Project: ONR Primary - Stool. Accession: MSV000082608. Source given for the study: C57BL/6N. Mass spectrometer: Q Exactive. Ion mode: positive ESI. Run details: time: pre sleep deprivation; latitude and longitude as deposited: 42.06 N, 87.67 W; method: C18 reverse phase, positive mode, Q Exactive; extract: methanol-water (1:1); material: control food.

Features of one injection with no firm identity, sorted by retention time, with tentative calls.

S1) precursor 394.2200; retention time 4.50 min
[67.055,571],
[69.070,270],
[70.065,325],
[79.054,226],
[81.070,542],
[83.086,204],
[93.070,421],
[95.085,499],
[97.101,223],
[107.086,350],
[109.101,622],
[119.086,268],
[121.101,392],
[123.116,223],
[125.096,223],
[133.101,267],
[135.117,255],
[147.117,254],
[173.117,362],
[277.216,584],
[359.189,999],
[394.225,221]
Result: Small ions: 173.117 C9H17O3+, 147.117 C11H15+, 135.117 C10H15+, 133.101 C10H13+, 125.096 C8H13O+, 123.116 C9H15+, 121.101 C9H13+, 119.086 C9H11+, 109.101 C8H13+, 107.086 C8H11+, 97.101 C7H13+, 95.085 C7H11+, 93.070 C7H9+, 83.086 C6H11+, 81.070 C6H9+, 79.054 C6H7+, 70.065 C4H8N+, 69.070 C5H9+, 67.055 C5H7+. Often a marker: 70.065 (proline immonium); isomers are possible.

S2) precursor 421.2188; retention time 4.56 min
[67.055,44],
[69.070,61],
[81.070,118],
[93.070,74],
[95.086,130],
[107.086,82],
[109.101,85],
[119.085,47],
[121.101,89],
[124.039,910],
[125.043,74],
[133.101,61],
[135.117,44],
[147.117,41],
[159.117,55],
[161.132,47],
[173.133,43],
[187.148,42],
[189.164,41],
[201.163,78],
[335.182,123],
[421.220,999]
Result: Best ion formula, uncertain: C21H34NaO7+. This scan alone may not settle the call.

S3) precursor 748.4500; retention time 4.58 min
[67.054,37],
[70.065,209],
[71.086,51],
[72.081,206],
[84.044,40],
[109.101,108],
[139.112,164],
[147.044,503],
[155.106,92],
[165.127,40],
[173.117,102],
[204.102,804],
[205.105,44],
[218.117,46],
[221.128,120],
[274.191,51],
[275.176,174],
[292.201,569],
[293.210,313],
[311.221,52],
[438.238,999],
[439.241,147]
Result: Small ions: 139.112 C9H15O+, 109.101 C8H13+, 72.081 C4H10N+, 71.086 C5H11+, 70.065 C4H8N+. Often a marker: 70.065 (proline immonium); isomers are possible.

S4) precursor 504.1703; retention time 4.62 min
[57.034,80] C3H5O+,
[81.033,37],
[84.044,20],
[85.029,26],
[86.096,30],
[96.044,30],
[97.028,105] C5H5O2+,
[104.107,999] C5H14NO+,
[109.028,984] C6H5O2+,
[115.039,66] C5H7O3+,
[126.055,21],
[127.039,301] C6H7O3+,
[136.062,72],
[146.982,92],
[156.065,81] C7H10NO3+,
[169.049,180] C8H9O4+,
[255.065,311] C15H11O4+,
[256.068,81],
[321.239,26],
[445.231,33]
Result: Best ion formula, uncertain: C21H30NO13+.

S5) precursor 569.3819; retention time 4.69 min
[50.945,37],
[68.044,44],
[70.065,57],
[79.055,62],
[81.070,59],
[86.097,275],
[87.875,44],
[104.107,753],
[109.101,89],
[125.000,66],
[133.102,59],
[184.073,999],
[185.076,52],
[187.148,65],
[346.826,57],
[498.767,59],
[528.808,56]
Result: Small ions: 133.102 C10H13+, 109.101 C8H13+, 104.107 C5H14NO+, 86.097 C5H12N+, 81.070 C6H9+, 79.055 C6H7+, 70.065 C4H8N+. Often a marker: 104.107 (choline); isomers are possible.

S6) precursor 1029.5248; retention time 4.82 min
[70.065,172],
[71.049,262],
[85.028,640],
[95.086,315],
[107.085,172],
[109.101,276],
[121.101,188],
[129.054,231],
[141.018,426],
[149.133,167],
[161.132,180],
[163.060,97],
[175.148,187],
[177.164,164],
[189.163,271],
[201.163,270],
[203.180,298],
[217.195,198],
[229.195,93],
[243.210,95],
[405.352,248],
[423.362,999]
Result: Small ions: 161.132 C12H17+, 149.133 C11H17+, 129.054 C6H9O3+, 121.101 C9H13+, 109.101 C8H13+, 107.085 C8H11+, 95.086 C7H11+, 85.028 C4H5O2+, 71.049 C4H7O+, 70.065 C4H8N+. Often a marker: 70.065 (proline immonium); isomers are possible.

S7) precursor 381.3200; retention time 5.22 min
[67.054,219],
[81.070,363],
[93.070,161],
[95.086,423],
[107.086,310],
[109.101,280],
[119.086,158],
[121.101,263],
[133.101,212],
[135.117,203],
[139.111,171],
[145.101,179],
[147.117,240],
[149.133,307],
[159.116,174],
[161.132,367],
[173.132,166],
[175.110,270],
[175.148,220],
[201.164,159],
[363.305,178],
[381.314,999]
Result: Small ions: 173.132 C13H17+, 161.132 C12H17+, 159.116 C12H15+, 149.133 C11H17+, 147.117 C11H15+, 145.101 C11H13+, 135.117 C10H15+, 133.101 C10H13+, 121.101 C9H13+, 119.086 C9H11+, 109.101 C8H13+, 107.086 C8H11+, 95.086 C7H11+, 93.070 C7H9+, 81.070 C6H9+, 67.054 C5H7+.

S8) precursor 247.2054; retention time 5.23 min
[55.055,123] C4H7+,
[67.055,226] C5H7+,
[69.070,67] C5H9+,
[79.054,163] C6H7+,
[81.070,175] C6H9+,
[91.054,112] C7H7+,
[93.070,253] C7H9+,
[95.085,172] C7H11+,
[105.070,111] C8H9+,
[107.085,143] C8H11+,
[109.101,281] C8H13+,
[119.085,188] C9H11+,
[121.101,70] C9H13+,
[124.087,62],
[131.085,70] C10H11+,
[133.101,170] C10H13+,
[135.117,125] C10H15+,
[149.096,200] C10H13O+ (C7H14 lost),
[173.133,123] C13H17+ (C4H10O lost),
[229.195,254] C17H25+ (H2O lost),
[230.138,189],
[247.206,999] C17H27O+ (precursor)
Result: Tentatively the lipid FA 17:3 (C17H28O2, [M+H-H2O]+).
